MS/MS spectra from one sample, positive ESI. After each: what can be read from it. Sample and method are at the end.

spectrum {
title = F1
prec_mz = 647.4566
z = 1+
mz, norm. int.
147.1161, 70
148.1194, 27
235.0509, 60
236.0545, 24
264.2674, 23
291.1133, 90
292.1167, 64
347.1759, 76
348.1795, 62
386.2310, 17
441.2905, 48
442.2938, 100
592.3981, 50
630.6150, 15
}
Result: Tentative composition C42H64O3P+. tR 102 s. CE 35.

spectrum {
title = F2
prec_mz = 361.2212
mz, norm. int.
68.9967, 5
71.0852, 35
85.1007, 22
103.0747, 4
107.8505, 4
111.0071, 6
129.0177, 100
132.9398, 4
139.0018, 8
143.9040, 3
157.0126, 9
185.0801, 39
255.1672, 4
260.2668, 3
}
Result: [M+H]+ of C18H32O7; best candidate, uncertain: Tributyl citrate, CCCCOC(=O)CC(O)(CC(=O)OCCCC)C(=O)OCCCC. Class: Carboxylic acids and derivatives. The spectrum may be mixed. tR 100 s. CE 35.
Ranked candidates for C18H32O7 [M+H]+: Tributyl citrate, CCCCOC(=O)CC(O)(CC(=O)OCCCC)C(=O)OCCCC 0.56; CCCCCCCCOC(=O)CC(O)(CC(=O)OCCCC)C(=O)O 0.17; 2-(2-dodecoxy-2-oxoethyl)-2-hydroxybutanedioic acid, CCCCCCCCCCCCOC(=O)CC(O)(CC(=O)O)C(=O)O 0.07; tris(2-methylpropyl) 2-hydroxypropane-1,2,3-tricarboxylate, CC(C)COC(=O)CC(O)(CC(=O)OCC(C)C)C(=O)OCC(C)C 0.06; not listed 0.14
Annotated peaks: 68.9967: C3HO2+; 71.0852: C5H11+; 85.1007: C6H13+; 103.0747: C5H11O2+; 111.0071: C5H3O3+; 129.0177: C5H5O4+; 157.0126: C6H5O5+; 185.0801: C9H13O4+

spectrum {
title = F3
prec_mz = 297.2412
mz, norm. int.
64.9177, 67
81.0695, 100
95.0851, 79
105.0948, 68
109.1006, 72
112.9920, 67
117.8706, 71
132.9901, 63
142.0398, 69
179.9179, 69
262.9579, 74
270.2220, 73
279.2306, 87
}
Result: C18H33O3+; most likely C18H32O3 as [M+H]+. No structure assigned. Some main peaks are unassigned, so the spectrum may be mixed. tR 103 s. CE 35.

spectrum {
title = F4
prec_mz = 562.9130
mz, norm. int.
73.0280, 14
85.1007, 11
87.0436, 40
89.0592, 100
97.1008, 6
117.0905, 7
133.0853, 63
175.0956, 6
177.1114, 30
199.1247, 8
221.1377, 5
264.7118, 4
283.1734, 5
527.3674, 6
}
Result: No annotation. tR 110 s. CE 35.

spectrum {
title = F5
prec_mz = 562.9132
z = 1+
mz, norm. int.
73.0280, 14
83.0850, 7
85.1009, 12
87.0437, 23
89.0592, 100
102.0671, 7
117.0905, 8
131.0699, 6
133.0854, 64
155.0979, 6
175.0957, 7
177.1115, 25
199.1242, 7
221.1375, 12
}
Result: No confident match or formula. The spectrum may be mixed. tR 114 s. CE 35.

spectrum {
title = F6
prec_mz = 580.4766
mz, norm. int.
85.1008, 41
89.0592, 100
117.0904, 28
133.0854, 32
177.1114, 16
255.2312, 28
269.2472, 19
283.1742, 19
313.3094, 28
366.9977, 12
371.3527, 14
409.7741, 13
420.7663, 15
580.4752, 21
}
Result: No annotation. The spectrum may be mixed. tR 102 s. CE 35.

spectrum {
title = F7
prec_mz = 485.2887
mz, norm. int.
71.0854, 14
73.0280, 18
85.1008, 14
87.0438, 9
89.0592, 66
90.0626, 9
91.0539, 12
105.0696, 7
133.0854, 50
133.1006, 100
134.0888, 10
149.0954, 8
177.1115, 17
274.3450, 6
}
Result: [M+H]+ of C29H40O6; best candidate, uncertain: CCCc1ccc(C2OC(C(O)CO)C3OC(c4ccc(CCC)cc4)OC(CCC)C3O2)cc1. Class: Benzene and substituted derivatives. tR 111 s. CE 35.
Ranked candidates for C29H40O6 [M+H]+: CCCc1ccc(C2OC(C(O)CO)C3OC(c4ccc(CCC)cc4)OC(CCC)C3O2)cc1 0.65; not listed 0.35
Annotated peaks: 71.0854: C5H11+; 73.0280: C3H5O2+; 85.1008: C6H13+; 87.0438: C4H7O2+; 91.0539: C7H7+; 105.0696: C8H9+; 133.1006: C10H13+; 149.0954: C10H13O+

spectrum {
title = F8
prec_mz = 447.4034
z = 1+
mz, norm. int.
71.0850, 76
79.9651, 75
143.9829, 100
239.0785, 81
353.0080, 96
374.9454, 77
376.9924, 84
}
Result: Tentative composition C26H55O5+. A better scan would help confirm this. Some main peaks are unassigned, so the spectrum may be mixed. tR 106 s. CE 35.

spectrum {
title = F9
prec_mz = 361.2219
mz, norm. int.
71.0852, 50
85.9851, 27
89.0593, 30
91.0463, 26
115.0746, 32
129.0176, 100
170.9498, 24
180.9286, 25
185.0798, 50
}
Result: [M+H]+ of C18H32O7; best candidate, uncertain: Tributyl citrate, CCCCOC(=O)CC(O)(CC(=O)OCCCC)C(=O)OCCCC. Class: Carboxylic acids and derivatives. tR 107 s. CE 35.
Ranked candidates for C18H32O7 [M+H]+: Tributyl citrate, CCCCOC(=O)CC(O)(CC(=O)OCCCC)C(=O)OCCCC 0.61; CCCCCCCCOC(=O)CC(O)(CC(=O)OCCCC)C(=O)O 0.14; 2-(2-dodecoxy-2-oxoethyl)-2-hydroxybutanedioic acid, CCCCCCCCCCCCOC(=O)CC(O)(CC(=O)O)C(=O)O 0.09; tris(2-methylpropyl) 2-hydroxypropane-1,2,3-tricarboxylate, CC(C)COC(=O)CC(O)(CC(=O)OCC(C)C)C(=O)OCC(C)C 0.03; not listed 0.13
Annotated peaks: 71.0852: C5H11+; 89.0593: C4H9O2+; 115.0746: C6H11O2+; 129.0176: C5H5O4+; 185.0798: C9H13O4+

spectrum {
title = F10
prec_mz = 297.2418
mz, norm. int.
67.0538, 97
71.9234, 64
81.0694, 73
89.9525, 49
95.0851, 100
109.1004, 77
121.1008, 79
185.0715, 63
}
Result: C18H33O3+; most likely C18H32O3 as [M+H]+. No structure assigned. tR 106 s. CE 35.
Annotated peaks: 67.0538: C5H7+; 81.0694: C6H9+; 95.0851: C7H11+; 109.1004: C8H13+; 121.1008: C9H13+

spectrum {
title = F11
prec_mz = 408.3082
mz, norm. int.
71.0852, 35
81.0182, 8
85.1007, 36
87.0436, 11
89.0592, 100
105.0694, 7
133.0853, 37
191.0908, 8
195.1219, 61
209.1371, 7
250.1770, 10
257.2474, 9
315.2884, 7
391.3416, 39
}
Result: Unknown. tR 103 s. CE 35.

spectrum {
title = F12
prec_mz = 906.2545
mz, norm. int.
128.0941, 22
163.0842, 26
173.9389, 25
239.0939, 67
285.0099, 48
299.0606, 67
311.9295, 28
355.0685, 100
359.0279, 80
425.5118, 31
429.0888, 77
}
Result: Reads as siloxane background ion. The spectrum may be mixed. tR 95 s. CE 35.

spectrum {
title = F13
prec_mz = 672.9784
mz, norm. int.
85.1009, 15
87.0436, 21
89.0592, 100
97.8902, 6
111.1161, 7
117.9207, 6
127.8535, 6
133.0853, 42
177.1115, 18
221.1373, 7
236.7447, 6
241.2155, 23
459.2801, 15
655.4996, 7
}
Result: No annotation. tR 113 s. CE 35.

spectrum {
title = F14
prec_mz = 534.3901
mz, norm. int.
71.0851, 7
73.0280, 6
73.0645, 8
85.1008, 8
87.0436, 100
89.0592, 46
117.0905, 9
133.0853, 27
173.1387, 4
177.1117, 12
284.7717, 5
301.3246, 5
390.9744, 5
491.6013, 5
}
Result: Reads as multiply charged ion. This ion alone may not settle the call. tR 106 s. CE 35.

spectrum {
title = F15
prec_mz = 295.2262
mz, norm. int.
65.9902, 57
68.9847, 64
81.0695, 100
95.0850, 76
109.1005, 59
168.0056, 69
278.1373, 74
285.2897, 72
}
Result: Tentative composition C18H31O3+. Some main peaks are unassigned, so the spectrum may be mixed. tR 104 s. CE 35.

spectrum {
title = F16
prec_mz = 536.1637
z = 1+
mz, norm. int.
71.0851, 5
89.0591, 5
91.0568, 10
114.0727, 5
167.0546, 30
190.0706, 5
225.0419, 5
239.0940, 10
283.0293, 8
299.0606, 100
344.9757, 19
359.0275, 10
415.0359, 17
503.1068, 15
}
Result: Reads as siloxane background ion. tR 100 s. CE 35.

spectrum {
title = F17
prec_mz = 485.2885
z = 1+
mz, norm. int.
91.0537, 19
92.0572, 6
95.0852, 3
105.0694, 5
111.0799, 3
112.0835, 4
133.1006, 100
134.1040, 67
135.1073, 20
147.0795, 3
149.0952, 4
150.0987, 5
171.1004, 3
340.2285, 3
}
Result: [M+H]+ of C29H40O6; best candidate, uncertain: CCCc1ccc(C2OC(C(O)CO)C3OC(c4ccc(CCC)cc4)OC(CCC)C3O2)cc1. This ion alone may not settle the call. tR 103 s. CE 35.
Annotated peaks: 91.0537: C7H7+; 105.0694: C8H9+; 133.1006: C10H13+; 149.0952: C10H13O+

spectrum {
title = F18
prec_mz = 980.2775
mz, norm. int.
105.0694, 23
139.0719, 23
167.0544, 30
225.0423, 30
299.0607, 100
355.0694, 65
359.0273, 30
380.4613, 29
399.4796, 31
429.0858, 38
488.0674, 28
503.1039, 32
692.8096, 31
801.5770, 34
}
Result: Reads as siloxane background ion. A better scan would help confirm this. tR 96 s. CE 35.

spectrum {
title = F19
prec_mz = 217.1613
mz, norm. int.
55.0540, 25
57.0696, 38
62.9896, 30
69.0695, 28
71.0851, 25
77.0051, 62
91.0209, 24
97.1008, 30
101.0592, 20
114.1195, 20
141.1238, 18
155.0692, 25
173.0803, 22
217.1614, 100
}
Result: C12H25OS+; most likely C12H24OS as [M+H]+. No structure assigned. A better scan would help confirm this. tR 113 s. CE 35.
Annotated peaks: 55.0540: C4H7+; 57.0696: C4H9+; 62.9896: CH3OS+; 69.0695: C5H9+; 71.0851: C5H11+; 77.0051: C2H5OS+; 91.0209: C3H7OS+; 97.1008: C7H13+; 217.1614: C12H25OS+ precursor

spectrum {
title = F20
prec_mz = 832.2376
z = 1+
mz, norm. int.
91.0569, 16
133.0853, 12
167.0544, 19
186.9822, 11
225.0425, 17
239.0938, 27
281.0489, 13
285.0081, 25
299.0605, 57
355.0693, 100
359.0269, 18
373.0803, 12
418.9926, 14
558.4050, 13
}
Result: Not annotated. tR 99 s. CE 35.

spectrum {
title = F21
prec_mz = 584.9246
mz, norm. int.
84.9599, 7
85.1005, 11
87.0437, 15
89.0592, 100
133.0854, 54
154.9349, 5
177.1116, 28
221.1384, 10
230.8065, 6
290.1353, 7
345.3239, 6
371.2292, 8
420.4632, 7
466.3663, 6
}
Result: Reads as multiply charged ion. This ion alone may not settle the call. The spectrum may be mixed. tR 114 s. CE 35.

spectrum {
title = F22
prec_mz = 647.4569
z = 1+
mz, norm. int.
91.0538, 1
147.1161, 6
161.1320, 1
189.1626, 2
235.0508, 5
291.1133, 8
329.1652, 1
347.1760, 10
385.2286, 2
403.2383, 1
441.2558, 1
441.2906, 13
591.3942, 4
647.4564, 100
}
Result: [M+H]+ of C42H63O3P; best candidate, uncertain: Irgafos 168, CC(C)(C)c1ccc(OP(Oc2ccc(C(C)(C)C)cc2C(C)(C)C)Oc2ccc(C(C)(C)C)cc2C(C)(C)C)c(C(C)(C)C)c1. Class: Benzene and substituted derivatives. tR 96 s. CE 35.
Ranked candidates for C42H63O3P [M+H]+: Irgafos 168, CC(C)(C)c1ccc(OP(Oc2ccc(C(C)(C)C)cc2C(C)(C)C)Oc2ccc(C(C)(C)C)cc2C(C)(C)C)c(C(C)(C)C)c1 0.62; tris(3,5-ditert-butylphenyl) phosphite, CC(C)(C)c1cc(OP(Oc2cc(C(C)(C)C)cc(C(C)(C)C)c2)Oc2cc(C(C)(C)C)cc(C(C)(C)C)c2)cc(C(C)(C)C)c1 0.04; not listed 0.34
Annotated peaks: 91.0538: C7H7+; 147.1161: C11H15+; 161.1320: C12H17+; 189.1626: C14H21+; 235.0508: C12H12O3P+; 291.1133: C16H20O3P+; 347.1760: C20H28O3P+; 403.2383: C24H36O3P+; 591.3942: C38H56O3P+ (loss of C4H8); 647.4564: C42H64O3P+ precursor

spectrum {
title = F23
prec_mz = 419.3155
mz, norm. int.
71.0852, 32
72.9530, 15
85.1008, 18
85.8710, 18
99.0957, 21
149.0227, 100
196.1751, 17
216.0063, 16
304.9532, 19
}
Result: Tentative composition C26H43O4+. Class: Benzene and substituted derivatives. tR 97 s. CE 35.
Ranked candidates for C26H42O4 [M+H]+: Diisononyl phthalate, CC(C)CCCCCCOC(=O)c1ccccc1C(=O)OCCCCCCC(C)C 0.30; Octyl decyl phthalate, CCCCCCCCCCOC(=O)c1ccccc1C(=O)OCCCCCCCC 0.03; not listed 0.67
Annotated peaks: 71.0852: C5H11+; 85.1008: C6H13+; 149.0227: C8H5O3+

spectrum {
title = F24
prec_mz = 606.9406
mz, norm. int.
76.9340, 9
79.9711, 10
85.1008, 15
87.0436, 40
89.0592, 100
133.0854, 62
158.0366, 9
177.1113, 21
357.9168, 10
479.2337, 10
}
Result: Not annotated. tR 111 s. CE 35.

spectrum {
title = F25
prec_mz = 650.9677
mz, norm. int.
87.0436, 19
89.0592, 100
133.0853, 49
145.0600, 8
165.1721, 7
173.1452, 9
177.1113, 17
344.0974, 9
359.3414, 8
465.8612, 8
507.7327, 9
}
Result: No confident match or formula. tR 113 s. CE 35.

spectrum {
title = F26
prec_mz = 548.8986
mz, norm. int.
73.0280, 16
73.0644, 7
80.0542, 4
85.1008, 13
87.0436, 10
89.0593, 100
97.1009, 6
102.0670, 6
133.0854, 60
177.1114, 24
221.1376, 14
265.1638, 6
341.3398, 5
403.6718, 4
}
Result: Unassigned. The spectrum may be mixed. tR 112 s. CE 35.

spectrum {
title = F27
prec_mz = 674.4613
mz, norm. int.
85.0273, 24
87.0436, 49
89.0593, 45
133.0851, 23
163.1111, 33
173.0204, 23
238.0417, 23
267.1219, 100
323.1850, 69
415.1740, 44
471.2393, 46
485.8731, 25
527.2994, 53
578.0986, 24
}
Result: Ion formula C39H64NO8+; adduct and structure open. A better scan would help confirm this. tR 105 s. CE 35.

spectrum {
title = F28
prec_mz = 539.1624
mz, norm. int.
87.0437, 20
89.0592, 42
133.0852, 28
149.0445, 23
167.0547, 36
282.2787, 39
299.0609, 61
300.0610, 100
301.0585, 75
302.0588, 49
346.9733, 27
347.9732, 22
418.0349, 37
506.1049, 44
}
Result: No confident match or formula. tR 98 s. CE 35.

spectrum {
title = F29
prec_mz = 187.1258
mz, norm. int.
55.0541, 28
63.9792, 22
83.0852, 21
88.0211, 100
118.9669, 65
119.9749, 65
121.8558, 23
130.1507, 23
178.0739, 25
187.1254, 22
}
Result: Ion formula C9H19N2S+; adduct and structure open. A better scan would help confirm this. Some main peaks are unassigned, so the spectrum may be mixed. tR 94 s. CE 35.

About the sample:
Source: Homo sapiens
Mass spectrometer: Obitrap ID-X Tribrid
Time: 834 days post-mortem
Method: HILIC, positive ESI, metabolomics
Decomposition stage: Skeletonised
Material: tibial bone
Clinical group: deceased body donor
Dataset: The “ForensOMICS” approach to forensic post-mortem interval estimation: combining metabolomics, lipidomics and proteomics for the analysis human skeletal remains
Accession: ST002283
